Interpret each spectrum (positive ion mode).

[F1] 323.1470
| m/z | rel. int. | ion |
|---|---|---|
| 87.0442 | 386 | C4H7O2+ |
| 101.0598 | 318 | C5H9O2+ |
| 103.0754 | 96 | C5H11O2+ |
| 121.1013 | 39 | C9H13+ |
| 131.0704 | 539 | C6H11O3+ |
| 169.0476 | 53 | C6H10NaO4+ |
| 199.1117 | 38 | C14H15O+ |
| 203.1070 | 44 | C13H15O2+ |
| 217.1207 | 76 | C12H18NaO2+ |
| 219.0997 | 58 | C11H16NaO3+ |
| 231.1388 | 42 | C15H19O2+ loss of H5NaO4 |
| 235.1327 | 40 | C14H19O3+ loss of CH5NaO3 |
| 259.1329 | 70 |  |
| 277.1406 | 68 | C14H22NaO4+ loss of CH2O2 |
| 287.1265 | 63 |  |
| 305.1369 | 116 | C15H22NaO5+ loss of H2O |
| 305.1732 | 71 |  |
| 323.1465 | 999 | C15H24NaO6+ precursor |
Result: Ion formula probably C15H24NaO6+. This scan alone may not settle the call. Confidence 0.67. tR 5.6 min.

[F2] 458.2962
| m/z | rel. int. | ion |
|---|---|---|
| 87.0443 | 49 | C4H7O2+ |
| 89.0599 | 275 | C4H9O2+ |
| 97.0649 | 34 |  |
| 99.0443 | 41 | C5H7O2+ |
| 103.0391 | 66 | C4H7O3+ |
| 115.0757 | 38 |  |
| 117.0548 | 69 | C5H9O3+ |
| 133.0861 | 176 | C6H13O3+ |
| 141.0911 | 999 | C8H13O2+ |
| 177.1124 | 60 | C8H17O4+ |
| 423.2590 | 42 | C20H39O9+ loss of H2O + NH3 |
Result: Ion C20H44NO10+, likely [M+NH4]+ of C20H40O10; structure open. Confidence 0.87. tR 5.7 min.

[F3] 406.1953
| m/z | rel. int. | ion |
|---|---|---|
| 188.0796 | 243 | C8H11N3NaO+ |
| 197.1150 | 42 | C9H18NaO3+ |
| 215.1256 | 19 |  |
| 232.0696 | 533 | C9H11N3NaO3+ |
| 389.1662 | 30 |  |
| 406.1950 | 999 | C18H29N3NaO6+ precursor |
Result: Ion formula probably C18H29N3NaO6+. Confidence 0.61. tR 5.7 min.

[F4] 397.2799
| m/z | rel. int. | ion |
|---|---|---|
| 81.0702 | 57 | C6H9+ |
| 87.0444 | 54 | C4H7O2+ |
| 89.0599 | 545 | C4H9O2+ |
| 97.0649 | 30 |  |
| 101.0599 | 176 | C5H9O2+ |
| 102.0550 | 146 |  |
| 103.0755 | 999 | C5H11O2+ |
| 115.0753 | 102 | C6H11O2+ |
| 117.0912 | 403 | C6H13O2+ |
| 147.1019 | 196 | C7H15O3+ |
| 161.0965 | 29 |  |
| 161.1175 | 219 | C8H17O3+ |
| 175.1332 | 97 | C9H19O3+ |
| 205.1432 | 89 | C10H21O4+ |
| 219.1592 | 52 | C11H23O4+ |
| 309.2277 | 81 | C15H33O6+ loss of C4H8O2 |
| 379.2679 | 59 |  |
| 397.2844 | 95 | C19H41O8+ precursor |
Result: Ion C19H41O8+, likely [M+H]+ of C19H40O8; structure open. Likely class: Organooxygen compounds. Confidence 0.89. tR 5.7 min.

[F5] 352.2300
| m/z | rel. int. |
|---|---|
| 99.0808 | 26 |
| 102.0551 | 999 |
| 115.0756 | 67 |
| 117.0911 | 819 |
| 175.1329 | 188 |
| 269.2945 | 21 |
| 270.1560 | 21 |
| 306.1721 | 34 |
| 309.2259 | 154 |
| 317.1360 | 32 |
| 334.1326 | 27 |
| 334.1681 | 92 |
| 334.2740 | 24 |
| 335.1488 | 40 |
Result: Low-mass fragments fit 117.0911 C6H13O2+, 115.0756 C6H11O2+, 102.0551 C4H8NO2+. Candidate ion formulas, none certain: C20H34NO2S+ 0.18. tR 5.7 min.

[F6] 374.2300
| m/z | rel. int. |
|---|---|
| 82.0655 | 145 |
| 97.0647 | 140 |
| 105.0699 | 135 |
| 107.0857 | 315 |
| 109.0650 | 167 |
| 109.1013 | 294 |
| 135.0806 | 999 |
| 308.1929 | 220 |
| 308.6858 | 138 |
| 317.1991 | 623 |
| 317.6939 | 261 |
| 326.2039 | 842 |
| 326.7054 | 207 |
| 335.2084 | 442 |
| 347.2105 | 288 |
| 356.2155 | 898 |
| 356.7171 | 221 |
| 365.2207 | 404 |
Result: Low-mass fragments fit 135.0806 C9H11O+, 109.1013 C8H13+, 109.0650 C7H9O+, 107.0857 C8H11+, 105.0699 C8H9+, 97.0647 C6H9O+, 82.0655 C5H8N+. tR 5.6 min.

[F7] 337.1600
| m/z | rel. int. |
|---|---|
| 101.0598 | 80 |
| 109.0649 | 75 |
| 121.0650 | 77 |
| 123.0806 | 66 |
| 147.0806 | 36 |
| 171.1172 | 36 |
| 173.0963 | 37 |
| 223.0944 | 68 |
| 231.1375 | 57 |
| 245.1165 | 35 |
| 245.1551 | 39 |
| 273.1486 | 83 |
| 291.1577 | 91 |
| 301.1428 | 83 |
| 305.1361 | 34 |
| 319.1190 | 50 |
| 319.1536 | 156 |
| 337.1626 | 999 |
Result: Reads as calcium adduct ion (CaC13H31NO4S+). This scan alone may not settle the call. Confidence 0.67. tR 5.7 min.

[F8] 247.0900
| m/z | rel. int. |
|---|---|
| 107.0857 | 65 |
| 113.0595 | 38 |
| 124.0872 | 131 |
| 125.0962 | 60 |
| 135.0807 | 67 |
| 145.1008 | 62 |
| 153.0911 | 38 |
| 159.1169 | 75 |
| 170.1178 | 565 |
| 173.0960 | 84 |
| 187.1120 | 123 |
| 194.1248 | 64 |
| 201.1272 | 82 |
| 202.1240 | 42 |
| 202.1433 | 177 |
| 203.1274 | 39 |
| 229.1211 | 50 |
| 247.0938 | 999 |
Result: Low-mass fragments fit 159.1169 C12H15+, 145.1008 C11H13+, 135.0807 C9H11O+, 124.0872 C6H10N3+, 107.0857 C8H11+. tR 5.6 min.

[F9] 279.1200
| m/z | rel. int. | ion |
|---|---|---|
| 87.0442 | 750 | C4H7O2+ |
| 89.0600 | 58 | C4H9O2+ |
| 101.0599 | 558 | C5H9O2+ |
| 119.0854 | 29 |  |
| 159.1167 | 40 | C12H15+ |
| 173.0965 | 35 | C12H13O+ |
| 175.1118 | 35 | C12H15O+ |
| 187.1116 | 40 | C13H15O+ loss of H5NaO4 |
| 191.1063 | 29 |  |
| 217.1205 | 67 | C12H18NaO2+ loss of CH2O3 |
| 219.1001 | 100 | C11H16NaO3+ loss of C2H4O2 |
| 221.1163 | 33 |  |
| 233.1173 | 44 |  |
| 233.1541 | 30 |  |
| 261.1107 | 51 | C13H18NaO4+ loss of H2O |
| 261.1486 | 33 |  |
| 264.0257 | 31 |  |
| 279.1202 | 999 | C13H20NaO5+ precursor |
Result: Ion C13H20NaO5+, likely [M+Na]+ of C13H20O5; structure open. This scan alone may not settle the call. Confidence 0.82. tR 5.5 min.

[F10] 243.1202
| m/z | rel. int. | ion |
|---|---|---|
| 97.0649 | 25 | C6H9O+ |
| 109.0651 | 27 | C7H9O+ |
| 109.1011 | 40 | C8H13+ |
| 111.0804 | 28 | C7H11O+ |
| 113.0597 | 25 | C6H9O2+ |
| 119.0857 | 33 | C9H11+ |
| 121.0649 | 116 | C8H9O+ |
| 123.0803 | 30 | C8H11O+ |
| 133.1013 | 30 | C10H13+ |
| 137.0962 | 165 | C9H13O+ |
| 139.0755 | 341 | C8H11O2+ |
| 161.0962 | 64 |  |
| 179.1068 | 347 |  |
| 189.0909 | 26 |  |
| 197.1166 | 48 |  |
| 207.1013 | 43 |  |
| 225.1123 | 69 |  |
| 243.1204 | 999 | C10H20NaO5+ precursor |
Result: Ion formula probably C10H20NaO5+. Another ion of the same compound would help confirm this. Confidence 0.76. tR 5.6 min.

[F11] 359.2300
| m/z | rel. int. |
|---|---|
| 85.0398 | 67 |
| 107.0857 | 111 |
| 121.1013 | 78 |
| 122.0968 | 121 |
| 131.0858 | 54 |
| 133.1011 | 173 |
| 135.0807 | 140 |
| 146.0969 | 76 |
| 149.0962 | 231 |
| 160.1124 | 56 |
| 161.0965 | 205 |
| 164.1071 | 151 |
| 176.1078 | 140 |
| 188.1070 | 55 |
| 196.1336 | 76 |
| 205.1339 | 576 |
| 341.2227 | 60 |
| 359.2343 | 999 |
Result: Low-mass fragments fit 164.1071 C10H14NO+, 160.1124 C11H14N+, 149.0962 C10H13O+, 146.0969 C10H12N+, 135.0807 C9H11O+, 133.1011 C10H13+, 131.0858 C10H11+, 122.0968 C8H12N+, 121.1013 C9H13+, 107.0857 C8H11+, 85.0398 C3H5N2O+. tR 5.5 min.

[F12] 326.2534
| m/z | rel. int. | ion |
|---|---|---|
| 87.0441 | 35 |  |
| 89.0599 | 24 |  |
| 99.0804 | 34 |  |
| 101.0962 | 24 |  |
| 115.0753 | 41 | C6H11O2+ |
| 117.0911 | 999 | C6H13O2+ |
| 135.1015 | 21 |  |
| 175.1331 | 288 | C9H19O3+ |
| 193.1431 | 63 | C9H21O4+ |
| 233.1749 | 58 | C12H25O4+ loss of C3H11NO2 |
| 251.1856 | 34 |  |
| 309.2267 | 398 | C15H33O6+ loss of NH3 |
Result: [M+NH4]+ of C15H32O6; a weak lead is PPG (5), CC(O)COC(C)COC(C)COC(C)COC(C)CO or something close to it. Likely class: Organooxygen compounds. Confidence 0.57. tR 5.5 min.
Ranked candidates for C15H32O6 [M+NH4]+: PPG (5), CC(O)COC(C)COC(C)COC(C)COC(C)CO: 33%; OCCCOCCCOCCCOCCCOCCCO: 22%; CC(O)COCC(C)OCC(C)OCC(C)OCC(C)O (in silico): 6%; CC(O)COC(C)COCC(C)OCC(C)OCC(C)O: 4%; CC(O)COCC(C)OC(C)COCC(C)OC(C)CO: 3%; not listed: 32%

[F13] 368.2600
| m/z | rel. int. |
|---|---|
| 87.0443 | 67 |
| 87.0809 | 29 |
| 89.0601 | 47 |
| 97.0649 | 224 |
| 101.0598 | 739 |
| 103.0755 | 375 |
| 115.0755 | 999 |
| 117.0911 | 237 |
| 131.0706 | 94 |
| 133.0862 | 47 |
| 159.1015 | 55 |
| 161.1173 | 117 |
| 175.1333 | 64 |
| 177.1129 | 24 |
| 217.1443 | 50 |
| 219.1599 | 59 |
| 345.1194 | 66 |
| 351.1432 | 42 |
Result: Low-mass fragments fit 161.1173 C8H17O3+, 159.1015 C8H15O3+, 131.0706 C6H11O3+, 117.0911 C6H13O2+, 115.0755 C6H11O2+, 103.0755 C5H11O2+, 101.0598 C5H9O2+, 97.0649 C6H9O+, 87.0443 C4H7O2+. tR 5.7 min.

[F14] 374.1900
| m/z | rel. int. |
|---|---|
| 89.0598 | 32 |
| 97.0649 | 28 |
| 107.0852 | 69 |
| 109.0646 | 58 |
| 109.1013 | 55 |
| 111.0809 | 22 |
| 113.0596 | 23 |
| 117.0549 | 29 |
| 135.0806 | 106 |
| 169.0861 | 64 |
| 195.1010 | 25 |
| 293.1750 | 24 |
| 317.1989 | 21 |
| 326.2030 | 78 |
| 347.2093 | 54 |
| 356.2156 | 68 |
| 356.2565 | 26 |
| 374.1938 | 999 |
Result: Low-mass fragments fit 135.0806 C9H11O+, 117.0549 C5H9O3+, 113.0596 C6H9O2+, 111.0809 C7H11O+, 109.1013 C8H13+, 109.0646 C7H9O+, 107.0852 C8H11+, 97.0649 C6H9O+, 89.0598 C4H9O2+. tR 5.5 min.

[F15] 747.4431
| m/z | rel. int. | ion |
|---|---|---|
| 93.0702 | 76 | C7H9+ |
| 95.0493 | 99 | C6H7O+ |
| 107.0857 | 323 | C8H11+ |
| 109.1012 | 313 | C8H13+ |
| 110.0965 | 647 | C7H12N+ |
| 112.0758 | 103 | C6H10NO+ |
| 128.0708 | 101 | C6H10NO2+ |
| 135.0806 | 986 | C9H11O+ |
| 159.1174 | 84 | C12H15+ |
| 172.0971 | 214 | C8H14NO3+ |
| 197.1322 | 91 | C15H17+ |
| 235.1483 | 83 | C18H19+ |
| 657.3909 | 160 | C40H53N2O6+ loss of H10O5 |
| 675.4042 | 584 |  |
| 693.4106 | 911 | C40H57N2O8+ loss of 3 H2O |
| 711.4229 | 766 | C40H59N2O9+ loss of 2 H2O |
| 729.4340 | 999 | C40H61N2O10+ loss of H2O |
| 747.4418 | 660 | C40H63N2O11+ precursor |
Result: Ion C40H63N2O11+, likely [M+H]+ of C40H62N2O11; structure open. Confidence 0.76. tR 5.4 min.

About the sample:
Organism: Pseudo-nitzschia subpacifica
Acquired on: Q-Exactive
Run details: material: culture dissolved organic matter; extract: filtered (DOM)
Project: Pseudonitzschia Metabolomes
Accession: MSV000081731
